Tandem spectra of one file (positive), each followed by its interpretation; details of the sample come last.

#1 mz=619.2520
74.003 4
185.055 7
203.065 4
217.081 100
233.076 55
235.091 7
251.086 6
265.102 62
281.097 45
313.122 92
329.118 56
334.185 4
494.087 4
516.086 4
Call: Candidate ion formulas, none certain: C27H43N2O12S+ (score 0.09, explains 82%). Observed at 65 s.

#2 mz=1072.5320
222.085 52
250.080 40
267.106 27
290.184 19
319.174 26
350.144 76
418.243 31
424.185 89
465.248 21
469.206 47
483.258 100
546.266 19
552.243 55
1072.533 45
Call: Not annotated. Observed at 220 s.

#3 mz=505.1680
81.070 3 C6H9+
107.086 2 C8H11+
109.101 4 C8H13+
125.096 4 C8H13O+
127.112 4 C8H15O+
145.101 2 C11H13+
149.096 3 C10H13O+
155.107 2 C9H15O2+
161.096 3 C11H13O+
193.159 2 C13H21O+
337.053 26 C13H14NaO9+
469.331 3
487.342 7
505.168 100 precursor
Call: Tentative composition C23H30NaO11+. Observed at 224 s.

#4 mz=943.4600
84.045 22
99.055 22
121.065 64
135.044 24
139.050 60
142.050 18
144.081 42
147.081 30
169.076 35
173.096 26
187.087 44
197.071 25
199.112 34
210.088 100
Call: Low-mass fragments fit 144.081 C10H10N+, 142.050 C6H8NO3+, 139.050 C6H7N2O2+, 121.065 C8H9O+, 99.055 C4H7N2O+, 84.045 C4H6NO+. Often a marker: 84.045 (glutamate or glutamine fragment); isomers are possible. Observed at 225 s.

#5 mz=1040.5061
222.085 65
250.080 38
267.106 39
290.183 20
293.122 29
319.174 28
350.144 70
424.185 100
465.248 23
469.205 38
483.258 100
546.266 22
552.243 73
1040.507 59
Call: Unassigned. Observed at 231 s.

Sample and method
Source: Methylobacter tundripaludum
Instrument: Q-Exactive
Preparation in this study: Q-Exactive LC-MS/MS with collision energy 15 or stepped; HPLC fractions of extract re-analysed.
Method: stepped collision energy
Title: Methylobacter Natural Product Discovery
